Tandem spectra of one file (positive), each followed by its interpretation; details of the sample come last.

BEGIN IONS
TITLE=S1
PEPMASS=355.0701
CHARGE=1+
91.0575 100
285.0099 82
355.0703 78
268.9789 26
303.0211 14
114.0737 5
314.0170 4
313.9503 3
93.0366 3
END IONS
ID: Likely siloxane background ion. (p = 0.95). It comes off at 0.4 min.

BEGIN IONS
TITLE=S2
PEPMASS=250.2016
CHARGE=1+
169.1225 100 C10H17O2+ loss of C2H11NO2
187.1333 51 C10H19O3+ loss of C2H9NO
129.0913 47 C7H13O2+
151.1116 43 C10H15O+ loss of C2H13NO3
205.1437 42 C10H21O4+ loss of C2H7N
85.0649 37 C5H9O+
93.0700 27 C7H9+
157.1226 25 C9H17O2+ loss of C3H11NO2
81.0700 21 C6H9+
111.0807 18 C7H11O+
133.1011 12 C10H13+
89.0597 12 C4H9O2+
139.1118 11 C9H15O+
123.1169 11 C9H15+
105.0702 10 C8H9+
121.1008 9 C9H13+
109.0649 7 C7H9O+
232.1323 6
160.9511 6
213.2057 6
109.1016 6 C8H13+
101.9950 5
204.9604 5
END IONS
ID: C12H28NO4+; most likely C12H24O4 as [M+NH4]+. No structure assigned. (p = 0.87). It comes off at 2.7 min.

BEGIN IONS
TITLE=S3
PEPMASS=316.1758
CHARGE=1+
93.0701 100 C7H9+
148.0606 99 C5H10NO4+
130.0501 55
81.0702 42 C6H9+
169.1226 41 C10H17O2+
84.0446 37 C4H6NO+
105.0700 34 C8H9+
133.1012 29 C10H13+
316.1763 23 C15H26NO6+ precursor
111.0805 23 C7H11O+
102.0551 23 C4H8NO2+
123.1170 18 C9H15+
91.0544 17 C7H7+
151.1121 16 C10H15O+
160.0609 15 C6H10NO4+
107.0857 11 C8H11+
87.0444 8 C4H7O2+
298.1658 8 C15H24NO5+ loss of H2O
109.1013 8 C8H13+
121.1016 8 C9H13+
114.0551 8 C5H8NO2+
79.0545 7 C6H7+
95.0492 7 C6H7O+
95.0856 7 C7H11+
109.0649 6 C7H9O+
142.0502 5 C6H8NO3+
83.0857 4 C6H11+
280.1548 4 C15H22NO4+ loss of 2 H2O
123.0809 4 C8H11O+
131.0856 3
94.0651 3
314.0085 3
224.0934 3
313.9722 3
83.0496 3
97.0647 2
END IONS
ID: C15H26NO6+; most likely C15H25NO6 as [M+H]+. No structure assigned. Likely class: Carboxylic acids and derivatives. (p = 0.81). It comes off at 2.3 min.

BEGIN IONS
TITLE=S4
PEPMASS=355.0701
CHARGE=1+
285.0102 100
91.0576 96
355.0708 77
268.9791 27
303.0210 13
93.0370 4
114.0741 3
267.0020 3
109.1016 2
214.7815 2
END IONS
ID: Likely siloxane background ion. (p = 0.95). It comes off at 0.3 min.

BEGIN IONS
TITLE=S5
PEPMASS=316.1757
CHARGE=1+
148.0606 100 C5H10NO4+
130.0501 37
84.0446 23 C4H6NO+
102.0551 18 C4H8NO2+
83.0494 17 C5H7O+
81.0701 15 C6H9+
101.0599 14 C5H9O2+
93.0700 13 C7H9+
133.1013 7 C10H13+
105.0702 7 C8H9+
123.1169 5 C9H15+
91.0543 4 C7H7+
298.1654 3
107.0857 3
95.0493 2
END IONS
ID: C15H26NO6+; most likely C15H25NO6 as [M+H]+. No structure assigned. (p = 0.79). It comes off at 1.8 min.

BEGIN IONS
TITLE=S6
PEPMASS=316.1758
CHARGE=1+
160.0607 100 C6H10NO4+
114.0551 75 C5H8NO2+
142.0501 51 C6H8NO3+
84.0446 47 C4H6NO+
224.0921 25
133.1013 23 C10H13+
280.1542 23 C15H22NO4+ loss of 2 H2O
94.0651 23 C6H8N+
93.0700 19 C7H9+
102.0549 15 C4H8NO2+
130.0502 14
212.0916 14 C10H14NO4+
107.0857 12 C8H11+
298.1659 11 C15H24NO5+ loss of H2O
105.0702 11 C8H9+
316.1758 10 C15H26NO6+ precursor
85.0287 9 C4H5O2+
109.1013 9 C8H13+
151.1119 8 C10H15O+
252.1588 7 C14H22NO3+ loss of CH2O2 + H2O
148.0604 7 C5H10NO4+
119.0853 6 C9H11+
96.0444 6 C5H6NO+
123.1169 6 C9H15+
81.0702 5 C6H9+
313.9439 4
91.0542 4 C7H7+
109.0648 4
158.0451 4
194.0816 3
313.9006 3
281.1375 3
95.0859 3
168.0658 3
220.2303 2
150.1646 2
END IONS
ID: C15H26NO6+; most likely C15H25NO6 as [M+H]+. No structure assigned. (p = 0.80). It comes off at 2.8 min.

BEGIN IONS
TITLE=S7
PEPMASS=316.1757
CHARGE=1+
160.0607 100 C6H10NO4+
316.1753 78 C15H26NO6+ precursor
93.0700 70 C7H9+
114.0552 45 C5H8NO2+
142.0500 39 C6H8NO3+
84.0447 37 C4H6NO+
148.0608 33 C5H10NO4+
169.1225 31 C10H17O2+
133.1012 27 C10H13+
130.0500 22
151.1120 20 C10H15O+
81.0703 19 C6H9+
105.0702 18 C8H9+
137.0958 17 C9H13O+
123.1169 12 C9H15+
87.0442 11 C4H7O2+
107.0855 11 C8H11+
91.0543 10 C7H7+
111.0804 10 C7H11O+
109.1012 9 C8H13+
95.0855 9 C7H11+
162.0769 9 C6H12NO4+
121.1012 9 C9H13+
298.1639 8
109.0644 7 C7H9O+
95.0492 7 C6H7O+
116.0707 6 C5H10NO2+
102.0552 6 C4H8NO2+
313.8972 5
258.1333 5 C12H20NO5+ loss of C3H6O
314.0154 5
313.9377 5
END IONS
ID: C15H26NO6+; most likely C15H25NO6 as [M+H]+. No structure assigned. (p = 0.79). It comes off at 2.5 min.

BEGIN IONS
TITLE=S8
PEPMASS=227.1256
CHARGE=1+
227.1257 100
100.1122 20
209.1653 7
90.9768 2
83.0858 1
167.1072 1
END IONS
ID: Composition C10H20NaO4+; not identified further. Another ion of the same compound would help confirm this. It comes off at 2.6 min.

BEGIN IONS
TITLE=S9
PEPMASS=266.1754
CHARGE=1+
142.0501 100 C6H8NO3+
266.1754 74 C15H24NO3+ precursor
114.0551 48 C5H8NO2+
84.0446 32 C4H6NO+
130.0501 27
137.1326 27 C10H17+
81.0701 20 C6H9+
95.0857 11 C7H11+
138.0552 6 C7H8NO2+
148.0604 5
156.0653 5 C7H10NO3+
198.0761 4
198.1129 4
210.1132 3
180.0662 2
102.0549 2
END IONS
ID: C15H24NO3+; most likely C15H23NO3 as [M+H]+. No structure assigned. (p = 0.88). It comes off at 2.6 min.
Chance of each structure: CC(C)=CCCC(C)=CCN1C(=O)CCC1C(=O)O as [M+H]+ (in silico), p=0.16; N-geranyl-L-glutamic acid, CC(C)=CCCC(C)=CCNC(CCC(=O)O)C(=O)O as [M+H-H2O]+, p=0.09; CC(C)=CCCC(C)=CCN1CC(C(=O)O)CC1=O as [M+H]+, p=0.04; other, p=0.71

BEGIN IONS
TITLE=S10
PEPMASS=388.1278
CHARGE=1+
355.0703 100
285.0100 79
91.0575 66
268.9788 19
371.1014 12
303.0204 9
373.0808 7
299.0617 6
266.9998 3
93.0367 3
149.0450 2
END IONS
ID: Likely siloxane background ion. (p = 0.95). It comes off at 0.4 min.

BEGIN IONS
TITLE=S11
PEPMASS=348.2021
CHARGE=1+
148.0606 100 C5H10NO4+
93.0700 58 C7H9+
130.0501 32
111.0806 29 C7H11O+
151.1119 27 C10H15O+
169.1225 25 C10H17O2+
123.1169 22 C9H15+
81.0703 21 C6H9+
84.0446 19 C4H6NO+
102.0552 17 C4H8NO2+
133.1013 16 C10H13+
105.0701 14 C8H9+
91.0543 9 C7H7+
121.1012 8 C9H13+
107.0856 8 C8H11+
109.1014 5 C8H13+
95.0856 4 C7H11+
160.0603 4 C6H10NO4+
109.0654 4 C7H9O+
348.2028 4 C16H30NO7+ precursor
314.0278 4
87.0443 4
114.0554 3
313.9558 3
123.0803 2
313.9937 2
END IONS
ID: Best ion formula, uncertain: C16H30NO7+. (p = 0.58). It comes off at 2.4 min.

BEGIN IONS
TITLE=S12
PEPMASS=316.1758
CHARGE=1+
148.0606 100 C5H10NO4+
130.0501 45
105.0700 45 C8H9+
93.0700 40 C7H9+
81.0702 37 C6H9+
133.1013 29 C10H13+
84.0446 26 C4H6NO+
151.1120 24 C10H15O+
91.0544 22 C7H7+
102.0551 18 C4H8NO2+
107.0856 14 C8H11+
123.1170 12 C9H15+
316.1760 11 C15H26NO6+ precursor
121.1014 9 C9H13+
79.0545 8 C6H7+
95.0857 8 C7H11+
109.1014 6 C8H13+
298.1651 5 C15H24NO5+ loss of H2O
95.0492 4
169.1225 2
109.0649 2
160.0608 2
83.0494 2
END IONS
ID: C15H26NO6+; most likely C15H25NO6 as [M+H]+. No structure assigned. (p = 0.81). It comes off at 2.1 min.

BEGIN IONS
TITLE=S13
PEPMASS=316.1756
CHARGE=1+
148.0605 100 C5H10NO4+
105.0700 50 C8H9+
130.0500 48
84.0446 32 C4H6NO+
133.1013 31 C10H13+
93.0700 26 C7H9+
91.0543 25 C7H7+
102.0550 23 C4H8NO2+
81.0701 22 C6H9+
107.0855 18 C8H11+
123.1169 8 C9H15+
121.1012 8 C9H13+
95.0854 7 C7H11+
79.0547 6 C6H7+
109.1008 6 C8H13+
151.1122 5 C10H15O+
160.0605 4 C6H10NO4+
95.0491 4 C6H7O+
109.0650 3
316.1765 3 C15H26NO6+ precursor
142.0499 2
313.9818 2
313.9402 2
END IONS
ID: C15H26NO6+; most likely C15H25NO6 as [M+H]+. No structure assigned. (p = 0.80). It comes off at 1.7 min.

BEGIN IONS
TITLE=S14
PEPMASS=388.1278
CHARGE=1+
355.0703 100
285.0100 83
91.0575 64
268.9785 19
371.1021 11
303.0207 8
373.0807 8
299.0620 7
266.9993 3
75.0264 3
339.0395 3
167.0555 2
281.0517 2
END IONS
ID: Likely siloxane background ion. (p = 0.95). It comes off at 0.3 min.

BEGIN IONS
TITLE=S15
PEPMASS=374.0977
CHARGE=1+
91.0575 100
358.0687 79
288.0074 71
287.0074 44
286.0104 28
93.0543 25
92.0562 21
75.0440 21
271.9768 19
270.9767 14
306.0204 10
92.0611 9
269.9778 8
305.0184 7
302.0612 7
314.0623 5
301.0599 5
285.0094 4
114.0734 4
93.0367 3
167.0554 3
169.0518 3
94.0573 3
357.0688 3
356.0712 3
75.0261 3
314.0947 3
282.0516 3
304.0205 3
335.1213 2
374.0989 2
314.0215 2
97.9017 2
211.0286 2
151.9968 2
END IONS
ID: By mass alone: 93.0543 C3H9O3+, 75.0440 C3H7O2+. Formula: undetermined. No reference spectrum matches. It comes off at 0.3 min.

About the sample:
Instrument: Q Exactive
Sample metadata: method: Q Exactive; material: 7'-OH-L-NGG; run type: standard
Dataset: 220420 CCEP2107JA EnvMetabOrbi
